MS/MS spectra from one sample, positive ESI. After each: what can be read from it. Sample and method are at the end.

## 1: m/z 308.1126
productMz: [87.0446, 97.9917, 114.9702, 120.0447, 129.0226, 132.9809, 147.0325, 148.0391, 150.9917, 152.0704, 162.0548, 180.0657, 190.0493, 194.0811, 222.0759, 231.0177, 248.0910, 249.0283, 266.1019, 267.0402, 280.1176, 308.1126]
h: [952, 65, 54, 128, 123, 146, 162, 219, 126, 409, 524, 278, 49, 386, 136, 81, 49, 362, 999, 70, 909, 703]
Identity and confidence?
Tentative composition C15H18NO6+. Retention 80 s.
Annotated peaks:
  m/z 87.0446 C4H7O2+
  m/z 120.0447 C7H6NO+
  m/z 147.0325 C8H5NO2+•
  m/z 148.0391 C8H6NO2+
  m/z 152.0704 C8H10NO2+
  m/z 162.0548 C9H8NO2+
  m/z 180.0657 C9H10NO3+
  m/z 190.0493 C10H8NO3+
  m/z 194.0811 C10H12NO3+
  m/z 222.0759 C11H12NO4+
  m/z 266.1019 C13H16NO5+
  m/z 280.1176 C14H18NO5+
  m/z 308.1126 C15H18NO6+ precursor

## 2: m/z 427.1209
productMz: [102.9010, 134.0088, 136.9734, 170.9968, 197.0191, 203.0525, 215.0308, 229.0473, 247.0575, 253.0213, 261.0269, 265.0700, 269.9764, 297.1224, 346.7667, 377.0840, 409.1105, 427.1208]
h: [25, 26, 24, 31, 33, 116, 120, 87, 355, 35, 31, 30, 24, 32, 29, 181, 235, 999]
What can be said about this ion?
Tentatively Theviridoside, COC(=O)C1=COC(OC2OC(CO)C(O)C(O)C2O)C2C(CO)=CCC12O or a related isomer (C17H24O11, [M+Na]+). Class: Prenol lipids. Retention 80 s.
Candidates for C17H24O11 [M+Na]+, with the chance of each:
  Theviridoside, COC(=O)C1=COC(OC2OC(CO)C(O)C(O)C2O)C2C(CO)=CCC12O, p=0.11
  5,9-epi-7,8-didehydropenstemoside, COC(=O)C1=COC(OC2OC(CO)C(O)C(O)C2O)C2C(C)=CC(O)C12O, p=0.05
  not listed, p=0.84
Annotated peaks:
  m/z 203.0525 C6H12NaO6+
  m/z 229.0473 C11H10NaO4+
  m/z 247.0575 C11H12NaO5+
  m/z 409.1105 C17H22NaO10+
  m/z 427.1208 C17H24NaO11+ precursor

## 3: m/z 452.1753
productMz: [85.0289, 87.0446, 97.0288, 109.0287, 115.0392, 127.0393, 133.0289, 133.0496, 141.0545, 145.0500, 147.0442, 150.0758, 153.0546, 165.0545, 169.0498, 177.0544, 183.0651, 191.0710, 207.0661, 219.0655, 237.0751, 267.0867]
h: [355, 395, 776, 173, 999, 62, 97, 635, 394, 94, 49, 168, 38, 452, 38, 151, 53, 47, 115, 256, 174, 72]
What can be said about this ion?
Tentatively COc1cc(OC2OC(COC3OCC(O)(CO)C3O)C(O)C(O)C2O)ccc1O or a related isomer (C18H26O12, [M+NH4]+). Retention 83 s.
Candidates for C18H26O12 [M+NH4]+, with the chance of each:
  COc1cc(OC2OC(COC3OCC(O)(CO)C3O)C(O)C(O)C2O)ccc1O, p=0.32
  COc1cc(OC2OC(CO)C(O)C(O)C2OC2OCC(O)(CO)C2O)ccc1O, p=0.05
  not listed, p=0.63
Annotated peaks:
  m/z 85.0289 C4H5O2+
  m/z 87.0446 C4H7O2+
  m/z 97.0288 C5H5O2+
  m/z 109.0287 C6H5O2+
  m/z 115.0392 C5H7O3+
  m/z 127.0393 C6H7O3+
  m/z 133.0289 C8H5O2+
  m/z 133.0496 C5H9O4+
  m/z 141.0545 C7H9O3+
  m/z 145.0500 C6H9O4+
  m/z 147.0442 C9H7O2+
  m/z 150.0758 C5H12NO4+
  m/z 165.0545 C9H9O3+
  m/z 177.0544 C10H9O3+
  m/z 183.0651 C9H11O4+
  m/z 191.0710 C11H11O3+
  m/z 207.0661 C11H11O4+
  m/z 219.0655 C12H11O4+

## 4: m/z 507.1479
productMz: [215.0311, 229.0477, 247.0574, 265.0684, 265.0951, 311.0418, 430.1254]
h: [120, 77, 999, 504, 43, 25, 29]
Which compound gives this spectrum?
Tentative composition C22H28NaO12+. Retention 101 s.
Annotated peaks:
  m/z 215.0311 C10H8NaO4+
  m/z 229.0477 C11H10NaO4+
  m/z 247.0574 C11H12NaO5+
  m/z 265.0684 C11H14NaO6+

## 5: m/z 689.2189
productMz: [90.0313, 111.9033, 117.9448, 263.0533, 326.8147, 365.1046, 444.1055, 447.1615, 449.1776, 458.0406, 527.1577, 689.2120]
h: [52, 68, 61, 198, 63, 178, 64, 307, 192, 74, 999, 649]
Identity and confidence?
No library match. Candidate ion formulas, none certain: C33H41N2O10S2+, score 0.21. Retention 162 s.

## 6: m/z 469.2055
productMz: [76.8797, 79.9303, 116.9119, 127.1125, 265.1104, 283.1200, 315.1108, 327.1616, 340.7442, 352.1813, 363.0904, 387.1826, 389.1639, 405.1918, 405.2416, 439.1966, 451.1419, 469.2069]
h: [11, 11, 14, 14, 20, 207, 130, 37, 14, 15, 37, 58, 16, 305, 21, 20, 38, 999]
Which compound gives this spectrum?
Ion formula C23H33O10+; adduct and structure open. May be an in-source fragment. Retention 163 s.

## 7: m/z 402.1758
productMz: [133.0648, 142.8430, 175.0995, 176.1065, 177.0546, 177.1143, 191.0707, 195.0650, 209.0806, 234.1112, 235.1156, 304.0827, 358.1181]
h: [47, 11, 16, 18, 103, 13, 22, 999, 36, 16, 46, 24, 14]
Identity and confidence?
Tentative composition C18H28NO9+. Retention 164 s.
Annotated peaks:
  m/z 133.0648 C9H9O+
  m/z 177.0546 C10H9O3+
  m/z 195.0650 C10H11O4+

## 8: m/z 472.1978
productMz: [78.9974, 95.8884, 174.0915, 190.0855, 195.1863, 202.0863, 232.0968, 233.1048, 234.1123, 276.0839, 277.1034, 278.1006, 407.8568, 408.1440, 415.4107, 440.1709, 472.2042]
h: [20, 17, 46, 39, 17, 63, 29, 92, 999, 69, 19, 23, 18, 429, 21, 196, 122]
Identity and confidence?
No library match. Candidate ion formulas, none certain: C25H30NO8+, score 0.15. Retention 165 s.

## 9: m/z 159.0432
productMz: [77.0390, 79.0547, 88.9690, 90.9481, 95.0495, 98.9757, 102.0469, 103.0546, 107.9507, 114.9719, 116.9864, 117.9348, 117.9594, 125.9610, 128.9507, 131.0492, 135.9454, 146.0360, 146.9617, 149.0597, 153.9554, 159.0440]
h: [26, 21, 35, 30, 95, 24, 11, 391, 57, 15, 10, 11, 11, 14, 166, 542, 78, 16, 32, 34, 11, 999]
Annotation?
Tentative composition C10H7O2+. Retention 169 s.
Annotated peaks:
  m/z 77.0390 C6H5+
  m/z 103.0546 C8H7+
  m/z 131.0492 C9H7O+
  m/z 159.0440 C10H7O2+ precursor

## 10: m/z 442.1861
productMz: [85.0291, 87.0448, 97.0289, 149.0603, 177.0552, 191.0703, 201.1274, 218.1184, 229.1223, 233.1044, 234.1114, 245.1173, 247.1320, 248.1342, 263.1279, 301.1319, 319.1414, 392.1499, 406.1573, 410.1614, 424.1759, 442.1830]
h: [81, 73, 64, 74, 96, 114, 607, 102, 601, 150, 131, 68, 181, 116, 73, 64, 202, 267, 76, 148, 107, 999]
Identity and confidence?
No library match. Formula: undetermined. Mass differences fit H2O to 424.1759, CH4O to 410.1614. Small ions: 97.0289 C5H5O2+, 85.0291 C4H5O2+. Retention 183 s.

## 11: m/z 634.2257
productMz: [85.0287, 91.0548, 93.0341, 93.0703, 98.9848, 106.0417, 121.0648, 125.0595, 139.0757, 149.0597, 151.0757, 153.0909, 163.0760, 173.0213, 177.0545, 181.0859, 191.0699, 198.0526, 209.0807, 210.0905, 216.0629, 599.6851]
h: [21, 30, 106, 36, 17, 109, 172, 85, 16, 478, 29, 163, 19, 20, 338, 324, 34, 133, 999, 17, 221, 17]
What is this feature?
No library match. Candidate ion formulas, none certain: C32H37NNaO11+, score 0.09. Small ions: 125.0595 C7H9O2+, 121.0648 C8H9O+, 93.0341 C6H5O+. Retention 189 s.

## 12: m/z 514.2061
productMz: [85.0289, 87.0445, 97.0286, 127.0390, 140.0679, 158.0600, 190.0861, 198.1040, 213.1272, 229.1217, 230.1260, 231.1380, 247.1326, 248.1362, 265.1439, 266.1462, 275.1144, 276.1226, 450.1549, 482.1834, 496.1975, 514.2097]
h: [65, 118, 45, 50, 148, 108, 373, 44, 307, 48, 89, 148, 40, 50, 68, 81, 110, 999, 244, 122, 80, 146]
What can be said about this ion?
Tentative composition C27H32NO9+. Retention 190 s.
Annotated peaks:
  m/z 85.0289 C4H5O2+
  m/z 87.0445 C4H7O2+
  m/z 97.0286 C5H5O2+
  m/z 127.0390 C6H7O3+
  m/z 158.0600 C10H8NO+
  m/z 190.0861 C11H12NO2+
  m/z 213.1272 C15H17O+
  m/z 229.1217 C15H17O2+
  m/z 231.1380 C15H19O2+
  m/z 265.1439 C15H21O4+
  m/z 276.1226 C15H18NO4+
  m/z 450.1549 C25H24NO7+
  m/z 496.1975 C27H30NO8+
  m/z 514.2097 C27H32NO9+ precursor

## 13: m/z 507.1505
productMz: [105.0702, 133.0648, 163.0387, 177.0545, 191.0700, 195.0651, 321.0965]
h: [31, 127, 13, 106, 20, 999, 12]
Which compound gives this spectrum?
Tentative composition C24H27O12+. Retention 199 s.
Annotated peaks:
  m/z 133.0648 C9H9O+
  m/z 177.0545 C10H9O3+
  m/z 195.0651 C10H11O4+

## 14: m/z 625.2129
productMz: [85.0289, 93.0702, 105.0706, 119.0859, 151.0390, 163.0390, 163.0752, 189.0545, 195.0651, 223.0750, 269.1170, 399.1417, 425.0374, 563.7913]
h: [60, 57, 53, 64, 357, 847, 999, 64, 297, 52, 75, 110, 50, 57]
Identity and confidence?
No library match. Formula: undetermined. Small ions: 119.0859 C9H11+, 105.0706 C8H9+, 93.0702 C7H9+, 85.0289 C4H5O2+. Retention 205 s.

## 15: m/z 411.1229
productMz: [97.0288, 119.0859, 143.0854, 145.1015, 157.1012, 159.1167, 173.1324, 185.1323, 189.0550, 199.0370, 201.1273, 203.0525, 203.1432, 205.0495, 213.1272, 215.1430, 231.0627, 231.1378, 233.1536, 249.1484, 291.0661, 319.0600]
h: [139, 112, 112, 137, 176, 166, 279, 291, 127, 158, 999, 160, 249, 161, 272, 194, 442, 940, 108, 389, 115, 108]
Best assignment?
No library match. Formula: undetermined. Small ions: 173.1324 C13H17+, 159.1167 C12H15+, 157.1012 C12H13+, 145.1015 C11H13+, 143.0854 C11H11+, 119.0859 C9H11+, 97.0288 C5H5O2+. Retention 206 s.

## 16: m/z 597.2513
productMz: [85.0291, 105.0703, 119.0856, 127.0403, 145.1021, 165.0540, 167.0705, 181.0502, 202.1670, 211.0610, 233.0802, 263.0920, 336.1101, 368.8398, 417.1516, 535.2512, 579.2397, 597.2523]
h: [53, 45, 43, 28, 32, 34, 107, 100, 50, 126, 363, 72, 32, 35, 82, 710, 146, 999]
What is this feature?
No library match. Formula: undetermined. Small ions: 119.0856 C9H11+, 105.0703 C8H9+, 85.0291 C4H5O2+. Retention 209 s.

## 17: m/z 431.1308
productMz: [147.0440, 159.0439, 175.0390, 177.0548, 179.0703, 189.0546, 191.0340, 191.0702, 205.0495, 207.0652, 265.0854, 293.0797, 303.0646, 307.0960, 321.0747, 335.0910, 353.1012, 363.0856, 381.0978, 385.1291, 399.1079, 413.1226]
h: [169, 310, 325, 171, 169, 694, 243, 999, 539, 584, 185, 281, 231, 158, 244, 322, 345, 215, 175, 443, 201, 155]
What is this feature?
Probably not a sample metabolite as such: calcium adduct ion, CaC16H27N2O9+. Retention 210 s.

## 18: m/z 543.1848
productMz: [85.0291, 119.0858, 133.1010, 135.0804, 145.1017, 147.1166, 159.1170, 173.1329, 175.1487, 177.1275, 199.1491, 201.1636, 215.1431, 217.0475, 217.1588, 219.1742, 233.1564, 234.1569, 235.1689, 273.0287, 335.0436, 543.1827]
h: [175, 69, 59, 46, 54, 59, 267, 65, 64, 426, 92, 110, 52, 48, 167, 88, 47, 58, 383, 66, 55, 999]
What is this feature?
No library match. Formula: undetermined. Small ions: 173.1329 C13H17+, 159.1170 C12H15+, 147.1166 C11H15+, 145.1017 C11H13+, 135.0804 C9H11O+, 133.1010 C10H13+, 119.0858 C9H11+, 85.0291 C4H5O2+. Retention 211 s.

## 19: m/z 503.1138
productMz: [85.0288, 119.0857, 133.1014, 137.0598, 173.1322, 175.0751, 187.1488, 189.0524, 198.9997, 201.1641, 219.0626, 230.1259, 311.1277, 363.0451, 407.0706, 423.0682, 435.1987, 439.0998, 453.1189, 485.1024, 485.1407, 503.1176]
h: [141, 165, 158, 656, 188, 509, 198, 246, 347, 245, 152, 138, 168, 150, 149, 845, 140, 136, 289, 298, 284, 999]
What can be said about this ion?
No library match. Formula: undetermined. Mass differences fit CH2O2 + H2O to 439.0998. Small ions: 173.1322 C13H17+, 133.1014 C10H13+, 119.0857 C9H11+, 85.0288 C4H5O2+. Retention 212 s.

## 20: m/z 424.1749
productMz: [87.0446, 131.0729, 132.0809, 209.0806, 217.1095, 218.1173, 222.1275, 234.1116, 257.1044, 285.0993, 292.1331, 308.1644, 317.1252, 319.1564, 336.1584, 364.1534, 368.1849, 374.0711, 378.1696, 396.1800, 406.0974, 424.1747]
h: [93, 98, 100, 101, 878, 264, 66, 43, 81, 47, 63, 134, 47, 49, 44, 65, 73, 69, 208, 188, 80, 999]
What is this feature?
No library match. Formula: undetermined. Mass differences fit CO to 396.1800, CH2O2 to 378.1696. Small ions: 132.0809 C9H10N+, 87.0446 C4H7O2+. Retention 217 s.

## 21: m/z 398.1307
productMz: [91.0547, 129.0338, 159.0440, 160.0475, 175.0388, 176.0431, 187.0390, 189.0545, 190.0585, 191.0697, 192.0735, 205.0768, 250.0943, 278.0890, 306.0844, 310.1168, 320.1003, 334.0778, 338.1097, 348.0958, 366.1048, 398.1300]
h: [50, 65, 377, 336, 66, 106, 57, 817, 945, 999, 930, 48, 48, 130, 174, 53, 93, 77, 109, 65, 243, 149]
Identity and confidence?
Ion formula C22H21O7+; adduct and structure open. The selected precursor is its M+1 isotope peak. Retention 230 s.

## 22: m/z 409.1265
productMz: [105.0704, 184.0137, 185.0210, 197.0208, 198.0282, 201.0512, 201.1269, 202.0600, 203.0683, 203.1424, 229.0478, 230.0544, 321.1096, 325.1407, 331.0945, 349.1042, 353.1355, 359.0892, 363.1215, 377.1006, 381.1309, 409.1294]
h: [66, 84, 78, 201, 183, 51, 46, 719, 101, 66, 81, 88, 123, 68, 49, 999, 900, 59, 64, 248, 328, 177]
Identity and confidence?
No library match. Candidate ion formulas, none certain: C21H22NaO7+, score 0.18. Mass differences fit CH4O to 377.1006. Small ions: 105.0704 C8H9+. Retention 242 s.

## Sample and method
Organism or sample type: Stachytarpheta cayennensis
Instrument: Q Exactive
Sample: material: plant; latitude and longitude as deposited: 21.63 N, 158.04 W; extract: methanol-water (4:1); method: C18 reverse phase, positive mode, Q Exactive
Data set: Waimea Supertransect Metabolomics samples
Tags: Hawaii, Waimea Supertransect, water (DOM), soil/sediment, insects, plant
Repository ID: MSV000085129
